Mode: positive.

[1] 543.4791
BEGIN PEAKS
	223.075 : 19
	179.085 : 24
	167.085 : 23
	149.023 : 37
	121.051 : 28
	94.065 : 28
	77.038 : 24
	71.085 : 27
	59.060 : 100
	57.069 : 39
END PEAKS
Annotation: Fragments with one fitting formula: 94.065 C6H8N+, 71.085 C5H11+, 59.060 C2H7N2+. RT 1137 s.

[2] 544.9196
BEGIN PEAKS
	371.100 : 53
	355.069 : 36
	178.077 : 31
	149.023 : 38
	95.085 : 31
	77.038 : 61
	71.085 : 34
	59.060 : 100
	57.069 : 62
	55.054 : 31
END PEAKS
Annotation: Fragments with one fitting formula: 71.085 C5H11+, 59.060 C2H7N2+. RT 1139 s.

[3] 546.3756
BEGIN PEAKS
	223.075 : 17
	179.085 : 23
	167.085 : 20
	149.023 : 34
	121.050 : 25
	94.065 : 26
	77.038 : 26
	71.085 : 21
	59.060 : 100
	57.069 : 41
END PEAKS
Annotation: Fragments with one fitting formula: 94.065 C6H8N+, 71.085 C5H11+, 59.060 C2H7N2+. RT 1142 s.

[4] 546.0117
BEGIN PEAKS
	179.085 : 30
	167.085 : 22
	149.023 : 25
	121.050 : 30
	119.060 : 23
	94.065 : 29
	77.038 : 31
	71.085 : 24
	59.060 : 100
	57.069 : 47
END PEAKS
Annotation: Fragments with one fitting formula: 94.065 C6H8N+, 71.085 C5H11+, 59.060 C2H7N2+. RT 1143 s.

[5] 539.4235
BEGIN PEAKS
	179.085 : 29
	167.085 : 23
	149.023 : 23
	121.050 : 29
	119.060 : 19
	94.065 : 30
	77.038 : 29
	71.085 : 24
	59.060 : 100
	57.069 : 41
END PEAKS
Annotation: Fragments with one fitting formula: 94.065 C6H8N+, 71.085 C5H11+. RT 1144 s.

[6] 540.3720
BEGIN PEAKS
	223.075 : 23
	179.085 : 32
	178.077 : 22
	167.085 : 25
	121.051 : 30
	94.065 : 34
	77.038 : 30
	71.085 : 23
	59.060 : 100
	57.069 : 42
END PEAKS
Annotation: Fragments with one fitting formula: 94.065 C6H8N+, 77.038 C6H5+, 71.085 C5H11+, 59.060 C2H7N2+. RT 1145 s.

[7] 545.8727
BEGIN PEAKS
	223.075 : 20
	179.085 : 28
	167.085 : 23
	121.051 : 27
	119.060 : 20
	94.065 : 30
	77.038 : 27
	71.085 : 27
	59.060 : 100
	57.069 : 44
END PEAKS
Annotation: Fragments with one fitting formula: 94.065 C6H8N+, 77.038 C6H5+, 71.085 C5H11+, 59.060 C2H7N2+. RT 1146 s.

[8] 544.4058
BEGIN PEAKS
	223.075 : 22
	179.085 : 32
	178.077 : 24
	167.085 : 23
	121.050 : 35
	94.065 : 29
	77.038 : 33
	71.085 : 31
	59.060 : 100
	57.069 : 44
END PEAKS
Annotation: Fragments with one fitting formula: 94.065 C6H8N+, 71.085 C5H11+, 59.060 C2H7N2+. RT 1146 s.

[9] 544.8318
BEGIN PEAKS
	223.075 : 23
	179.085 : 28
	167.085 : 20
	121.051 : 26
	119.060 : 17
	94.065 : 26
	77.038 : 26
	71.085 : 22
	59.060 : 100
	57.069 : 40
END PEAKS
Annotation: Fragments with one fitting formula: 94.065 C6H8N+, 71.085 C5H11+, 59.060 C2H7N2+. RT 1149 s.

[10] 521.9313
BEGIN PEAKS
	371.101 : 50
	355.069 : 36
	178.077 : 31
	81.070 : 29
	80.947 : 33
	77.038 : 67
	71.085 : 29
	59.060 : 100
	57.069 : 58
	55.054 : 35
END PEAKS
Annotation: Fragments with one fitting formula: 81.070 C6H9+, 71.085 C5H11+. RT 1149 s.

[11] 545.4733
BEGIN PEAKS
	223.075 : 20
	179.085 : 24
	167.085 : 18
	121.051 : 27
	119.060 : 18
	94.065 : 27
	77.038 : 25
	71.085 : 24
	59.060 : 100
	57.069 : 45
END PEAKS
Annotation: Fragments with one fitting formula: 94.065 C6H8N+, 71.085 C5H11+, 59.060 C2H7N2+. RT 1151 s.

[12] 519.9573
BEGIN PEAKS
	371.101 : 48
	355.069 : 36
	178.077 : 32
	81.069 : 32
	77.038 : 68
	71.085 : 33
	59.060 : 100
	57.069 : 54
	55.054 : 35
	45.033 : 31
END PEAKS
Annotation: Fragments with one fitting formula: 81.069 C6H9+, 71.085 C5H11+, 59.060 C2H7N2+. RT 1151 s.

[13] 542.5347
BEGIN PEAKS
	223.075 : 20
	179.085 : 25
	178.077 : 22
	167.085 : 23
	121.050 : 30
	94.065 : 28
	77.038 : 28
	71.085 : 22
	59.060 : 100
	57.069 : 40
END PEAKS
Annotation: Fragments with one fitting formula: 94.065 C6H8N+, 71.085 C5H11+, 59.060 C2H7N2+. RT 1153 s.

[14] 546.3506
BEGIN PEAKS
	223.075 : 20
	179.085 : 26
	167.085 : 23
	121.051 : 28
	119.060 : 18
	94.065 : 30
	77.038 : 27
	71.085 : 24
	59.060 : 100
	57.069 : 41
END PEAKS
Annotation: Fragments with one fitting formula: 94.065 C6H8N+, 71.085 C5H11+, 59.060 C2H7N2+. RT 1154 s.

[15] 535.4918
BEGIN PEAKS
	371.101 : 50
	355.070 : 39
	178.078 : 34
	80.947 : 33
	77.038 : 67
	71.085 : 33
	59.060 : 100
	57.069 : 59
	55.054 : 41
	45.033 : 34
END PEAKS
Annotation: Fragments with one fitting formula: 71.085 C5H11+, 59.060 C2H7N2+. RT 1154 s.

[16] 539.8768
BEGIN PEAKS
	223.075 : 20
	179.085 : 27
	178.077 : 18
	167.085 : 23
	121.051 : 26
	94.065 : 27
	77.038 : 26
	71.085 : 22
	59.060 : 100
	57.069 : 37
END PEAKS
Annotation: Fragments with one fitting formula: 94.065 C6H8N+, 77.038 C6H5+, 71.085 C5H11+, 59.060 C2H7N2+. RT 1155 s.

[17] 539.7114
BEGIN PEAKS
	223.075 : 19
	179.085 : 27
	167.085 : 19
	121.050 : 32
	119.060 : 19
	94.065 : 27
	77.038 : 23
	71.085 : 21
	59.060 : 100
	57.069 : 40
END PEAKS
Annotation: Fragments with one fitting formula: 119.060 C7H7N2+, 94.065 C6H8N+, 71.085 C5H11+, 59.060 C2H7N2+. RT 1156 s.

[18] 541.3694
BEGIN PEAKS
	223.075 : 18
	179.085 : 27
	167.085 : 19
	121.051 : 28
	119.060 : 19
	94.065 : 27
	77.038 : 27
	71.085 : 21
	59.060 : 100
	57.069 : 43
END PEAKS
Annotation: Fragments with one fitting formula: 119.060 C7H7N2+, 94.065 C6H8N+, 71.085 C5H11+, 59.060 C2H7N2+. RT 1157 s.

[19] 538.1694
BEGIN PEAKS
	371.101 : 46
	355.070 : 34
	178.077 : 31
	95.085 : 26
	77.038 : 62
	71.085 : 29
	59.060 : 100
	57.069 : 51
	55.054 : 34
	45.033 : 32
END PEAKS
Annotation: Fragments with one fitting formula: 71.085 C5H11+, 59.060 C2H7N2+. RT 1158 s.

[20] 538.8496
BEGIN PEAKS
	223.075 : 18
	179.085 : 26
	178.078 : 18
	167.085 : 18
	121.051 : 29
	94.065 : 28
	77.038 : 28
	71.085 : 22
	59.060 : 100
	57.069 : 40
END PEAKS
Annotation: Fragments with one fitting formula: 94.065 C6H8N+, 71.085 C5H11+, 59.060 C2H7N2+. RT 1158 s.

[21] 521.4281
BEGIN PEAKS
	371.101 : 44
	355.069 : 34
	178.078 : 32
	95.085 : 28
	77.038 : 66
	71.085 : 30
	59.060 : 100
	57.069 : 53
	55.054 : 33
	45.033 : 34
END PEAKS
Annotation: Fragments with one fitting formula: 71.085 C5H11+, 59.060 C2H7N2+. RT 1158 s.

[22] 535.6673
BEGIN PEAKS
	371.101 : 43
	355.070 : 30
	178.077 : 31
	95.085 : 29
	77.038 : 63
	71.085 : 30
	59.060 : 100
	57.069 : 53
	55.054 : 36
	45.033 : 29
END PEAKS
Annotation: Fragments with one fitting formula: 71.085 C5H11+, 59.060 C2H7N2+. RT 1159 s.

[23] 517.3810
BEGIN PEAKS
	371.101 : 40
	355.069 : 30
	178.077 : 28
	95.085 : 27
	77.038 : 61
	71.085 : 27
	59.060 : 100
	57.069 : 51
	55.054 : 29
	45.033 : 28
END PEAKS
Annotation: Fragments with one fitting formula: 71.085 C5H11+, 59.060 C2H7N2+. RT 1161 s.

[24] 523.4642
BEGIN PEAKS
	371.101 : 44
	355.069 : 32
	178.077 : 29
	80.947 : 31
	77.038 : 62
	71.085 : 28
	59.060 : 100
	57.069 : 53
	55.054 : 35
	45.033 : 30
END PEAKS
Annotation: Fragments with one fitting formula: 71.085 C5H11+, 59.060 C2H7N2+. RT 1161 s.

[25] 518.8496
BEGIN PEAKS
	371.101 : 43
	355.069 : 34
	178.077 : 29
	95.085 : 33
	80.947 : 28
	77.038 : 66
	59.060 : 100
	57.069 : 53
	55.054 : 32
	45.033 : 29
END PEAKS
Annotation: Fragments with one fitting formula: 59.060 C2H7N2+. RT 1162 s.

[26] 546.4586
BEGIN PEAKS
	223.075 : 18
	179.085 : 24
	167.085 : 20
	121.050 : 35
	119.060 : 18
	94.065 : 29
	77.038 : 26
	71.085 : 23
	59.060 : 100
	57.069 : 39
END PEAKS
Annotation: Fragments with one fitting formula: 94.065 C6H8N+, 71.085 C5H11+. RT 1163 s.

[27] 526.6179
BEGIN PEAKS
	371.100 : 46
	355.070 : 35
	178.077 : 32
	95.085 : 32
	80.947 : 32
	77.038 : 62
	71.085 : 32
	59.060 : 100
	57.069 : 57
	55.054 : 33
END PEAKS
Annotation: Fragments with one fitting formula: 71.085 C5H11+. RT 1163 s.

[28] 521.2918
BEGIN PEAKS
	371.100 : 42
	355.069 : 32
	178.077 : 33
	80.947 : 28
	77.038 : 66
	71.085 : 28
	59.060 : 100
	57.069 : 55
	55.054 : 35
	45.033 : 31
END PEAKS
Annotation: Fragments with one fitting formula: 71.085 C5H11+, 59.060 C2H7N2+. RT 1164 s.

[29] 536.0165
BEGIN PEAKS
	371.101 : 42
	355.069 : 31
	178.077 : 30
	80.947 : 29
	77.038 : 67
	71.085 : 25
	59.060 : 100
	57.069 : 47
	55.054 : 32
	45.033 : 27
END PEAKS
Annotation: Fragments with one fitting formula: 71.085 C5H11+, 59.060 C2H7N2+. RT 1165 s.

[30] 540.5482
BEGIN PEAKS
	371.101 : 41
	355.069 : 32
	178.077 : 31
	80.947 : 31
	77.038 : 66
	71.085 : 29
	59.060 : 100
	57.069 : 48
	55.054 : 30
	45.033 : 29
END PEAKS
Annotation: Fragments with one fitting formula: 71.085 C5H11+, 59.060 C2H7N2+. RT 1167 s.

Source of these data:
Organism listed for the study: Water
Study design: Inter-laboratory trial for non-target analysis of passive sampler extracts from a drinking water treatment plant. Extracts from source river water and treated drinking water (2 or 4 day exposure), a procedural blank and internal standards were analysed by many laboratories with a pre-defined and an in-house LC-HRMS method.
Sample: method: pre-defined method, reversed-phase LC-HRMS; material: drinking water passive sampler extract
Keywords: Network
